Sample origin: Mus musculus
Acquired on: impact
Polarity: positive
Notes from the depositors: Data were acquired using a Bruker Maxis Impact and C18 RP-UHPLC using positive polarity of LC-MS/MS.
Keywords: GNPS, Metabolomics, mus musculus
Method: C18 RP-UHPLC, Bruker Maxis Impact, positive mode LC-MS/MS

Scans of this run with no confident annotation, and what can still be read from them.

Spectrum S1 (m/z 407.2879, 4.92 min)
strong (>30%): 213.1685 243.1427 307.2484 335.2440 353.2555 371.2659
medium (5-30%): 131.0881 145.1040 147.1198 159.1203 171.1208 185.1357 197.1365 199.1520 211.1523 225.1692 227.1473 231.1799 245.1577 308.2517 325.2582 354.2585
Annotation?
Neutral losses: 2 H2O to 371.2659, 3 H2O to 353.2555.

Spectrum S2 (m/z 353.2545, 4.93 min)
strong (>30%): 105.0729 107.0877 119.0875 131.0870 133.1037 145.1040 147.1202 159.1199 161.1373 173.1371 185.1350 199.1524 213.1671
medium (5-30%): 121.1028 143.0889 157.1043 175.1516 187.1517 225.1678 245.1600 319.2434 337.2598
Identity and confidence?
No confident match or formula.

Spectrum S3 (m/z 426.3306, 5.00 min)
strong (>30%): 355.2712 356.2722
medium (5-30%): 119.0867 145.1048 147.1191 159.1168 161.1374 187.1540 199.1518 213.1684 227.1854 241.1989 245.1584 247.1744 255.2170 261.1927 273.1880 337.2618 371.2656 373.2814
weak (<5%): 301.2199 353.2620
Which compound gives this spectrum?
Fragments with one fitting formula: 159.1168 C12H15+, 119.0867 C9H11+.

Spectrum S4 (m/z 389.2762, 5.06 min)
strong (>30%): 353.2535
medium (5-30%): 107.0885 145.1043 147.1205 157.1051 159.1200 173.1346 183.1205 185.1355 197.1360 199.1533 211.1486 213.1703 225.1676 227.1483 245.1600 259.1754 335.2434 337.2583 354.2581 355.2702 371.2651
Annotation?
Neutral losses: H2O to 371.2651, 3 H2O to 335.2434. Tentative formulas, best first: C18H37N4O5+ (45% of fragment height).

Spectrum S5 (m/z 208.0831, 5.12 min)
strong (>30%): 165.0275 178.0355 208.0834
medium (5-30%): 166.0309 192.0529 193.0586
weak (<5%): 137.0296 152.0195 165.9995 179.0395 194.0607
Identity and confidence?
Tentative formulas, best first: C8H18NOS2+ (55% of fragment height).

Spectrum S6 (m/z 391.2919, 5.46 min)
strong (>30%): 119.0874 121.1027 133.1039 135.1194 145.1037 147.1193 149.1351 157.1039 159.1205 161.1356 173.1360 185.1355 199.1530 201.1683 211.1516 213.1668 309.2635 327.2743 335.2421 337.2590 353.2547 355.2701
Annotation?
Neutral losses: 2 H2O to 355.2701, 3 H2O to 337.2590.

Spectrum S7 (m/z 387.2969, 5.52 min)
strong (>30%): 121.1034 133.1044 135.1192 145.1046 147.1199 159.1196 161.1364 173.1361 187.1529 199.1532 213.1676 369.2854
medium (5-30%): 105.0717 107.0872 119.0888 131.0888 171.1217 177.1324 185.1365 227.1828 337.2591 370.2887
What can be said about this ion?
Neutral losses: H2O to 369.2854.

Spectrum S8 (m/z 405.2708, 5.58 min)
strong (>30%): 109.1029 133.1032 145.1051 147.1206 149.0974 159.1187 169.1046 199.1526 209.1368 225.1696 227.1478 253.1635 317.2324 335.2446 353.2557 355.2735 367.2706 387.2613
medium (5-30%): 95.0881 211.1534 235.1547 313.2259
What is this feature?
Neutral losses: H2O to 387.2613. Fragments with one fitting formula: 149.0974 C10H13O+.

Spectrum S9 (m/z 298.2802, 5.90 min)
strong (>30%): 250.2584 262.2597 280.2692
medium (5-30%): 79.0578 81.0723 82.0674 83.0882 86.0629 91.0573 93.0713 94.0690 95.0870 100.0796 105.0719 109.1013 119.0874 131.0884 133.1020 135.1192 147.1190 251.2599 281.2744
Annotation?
Neutral losses: H2O to 280.2692, 2 H2O to 262.2597.

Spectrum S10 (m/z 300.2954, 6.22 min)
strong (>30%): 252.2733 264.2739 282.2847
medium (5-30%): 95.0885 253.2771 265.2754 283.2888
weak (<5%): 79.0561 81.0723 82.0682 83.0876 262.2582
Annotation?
Neutral losses: H2O to 282.2847, 2 H2O to 264.2739.

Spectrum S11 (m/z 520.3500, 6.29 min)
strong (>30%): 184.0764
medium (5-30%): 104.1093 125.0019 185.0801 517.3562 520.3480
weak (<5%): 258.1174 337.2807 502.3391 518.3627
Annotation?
No annotation.

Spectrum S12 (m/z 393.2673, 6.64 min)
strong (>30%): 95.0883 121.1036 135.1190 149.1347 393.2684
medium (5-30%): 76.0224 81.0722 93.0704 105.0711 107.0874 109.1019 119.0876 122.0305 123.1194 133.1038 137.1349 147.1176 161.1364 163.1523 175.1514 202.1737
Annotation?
Fragments with one fitting formula: 147.1176 C11H15+, 109.1019 C8H13+, 105.0711 C8H9+, 93.0704 C7H9+.

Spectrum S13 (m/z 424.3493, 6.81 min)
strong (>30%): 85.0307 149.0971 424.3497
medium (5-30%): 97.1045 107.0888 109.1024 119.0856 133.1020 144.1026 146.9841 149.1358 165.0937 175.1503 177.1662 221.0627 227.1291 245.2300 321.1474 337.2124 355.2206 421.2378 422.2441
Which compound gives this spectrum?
Fragments with one fitting formula: 149.0971 C10H13O+, 144.1026 C7H14NO2+, 133.1020 C10H13+, 119.0856 C9H11+, 109.1024 C8H13+.

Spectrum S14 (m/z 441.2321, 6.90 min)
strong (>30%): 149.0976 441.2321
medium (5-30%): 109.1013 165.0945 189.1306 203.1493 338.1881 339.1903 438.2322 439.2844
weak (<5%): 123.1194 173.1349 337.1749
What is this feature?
Fragments with one fitting formula: 109.1013 C8H13+. Tentative formulas, best first: C24H33N4O2S+ (66% of fragment height).

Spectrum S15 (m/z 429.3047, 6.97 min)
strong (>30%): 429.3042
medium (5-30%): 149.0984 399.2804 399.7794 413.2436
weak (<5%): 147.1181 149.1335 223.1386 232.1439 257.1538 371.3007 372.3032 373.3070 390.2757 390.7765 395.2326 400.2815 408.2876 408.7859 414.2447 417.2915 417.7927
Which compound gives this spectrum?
Fragments with one fitting formula: 149.1335 C11H17+, 147.1181 C11H15+.

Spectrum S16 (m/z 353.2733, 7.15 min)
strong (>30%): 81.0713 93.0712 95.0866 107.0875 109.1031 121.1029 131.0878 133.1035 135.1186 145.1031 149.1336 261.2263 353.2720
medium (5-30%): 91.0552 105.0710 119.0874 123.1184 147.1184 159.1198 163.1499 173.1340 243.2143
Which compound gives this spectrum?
Fragments with one fitting formula: 149.1336 C11H17+, 105.0710 C8H9+, 95.0866 C7H11+, 91.0552 C7H7+. Possible markers: 91.0552 (benzyl or tropylium).

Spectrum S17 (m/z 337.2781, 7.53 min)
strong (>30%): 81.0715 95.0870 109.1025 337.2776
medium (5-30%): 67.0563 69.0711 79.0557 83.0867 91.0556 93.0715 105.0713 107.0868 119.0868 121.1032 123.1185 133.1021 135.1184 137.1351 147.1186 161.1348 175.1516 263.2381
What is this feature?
Fragments with one fitting formula: 133.1021 C10H13+, 119.0868 C9H11+, 107.0868 C8H11+, 83.0867 C6H11+.

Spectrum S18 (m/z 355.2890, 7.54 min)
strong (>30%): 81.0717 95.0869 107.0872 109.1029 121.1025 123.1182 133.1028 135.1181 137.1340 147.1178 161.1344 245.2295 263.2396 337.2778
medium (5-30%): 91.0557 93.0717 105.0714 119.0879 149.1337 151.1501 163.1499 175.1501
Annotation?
Neutral losses: H2O to 337.2778. Fragments with one fitting formula: 149.1337 C11H17+, 147.1178 C11H15+, 135.1181 C10H15+.

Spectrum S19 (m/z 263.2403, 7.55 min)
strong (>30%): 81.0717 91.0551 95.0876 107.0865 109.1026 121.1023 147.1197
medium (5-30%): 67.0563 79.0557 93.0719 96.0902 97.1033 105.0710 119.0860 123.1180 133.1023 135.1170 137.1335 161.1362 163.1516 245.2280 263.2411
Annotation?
Unknown.

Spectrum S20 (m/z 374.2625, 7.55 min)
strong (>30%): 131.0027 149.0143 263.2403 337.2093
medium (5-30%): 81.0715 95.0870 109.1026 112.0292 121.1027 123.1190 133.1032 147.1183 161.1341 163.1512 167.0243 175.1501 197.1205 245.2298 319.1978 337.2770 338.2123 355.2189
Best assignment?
Unassigned.

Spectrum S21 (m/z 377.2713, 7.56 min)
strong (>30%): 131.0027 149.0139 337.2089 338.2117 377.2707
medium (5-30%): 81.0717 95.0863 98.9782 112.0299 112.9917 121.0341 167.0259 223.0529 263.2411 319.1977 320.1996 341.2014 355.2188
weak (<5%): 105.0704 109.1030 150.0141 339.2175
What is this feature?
Fragments with one fitting formula: 105.0704 C8H9+, 95.0863 C7H11+.

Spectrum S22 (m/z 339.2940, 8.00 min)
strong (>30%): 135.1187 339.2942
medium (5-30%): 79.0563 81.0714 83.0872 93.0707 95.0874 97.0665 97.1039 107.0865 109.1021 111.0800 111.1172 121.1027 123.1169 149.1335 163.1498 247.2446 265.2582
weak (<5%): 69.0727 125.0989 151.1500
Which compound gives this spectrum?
Fragments with one fitting formula: 123.1169 C9H15+, 111.1172 C8H15+, 109.1021 C8H13+, 107.0865 C8H11+, 93.0707 C7H9+.
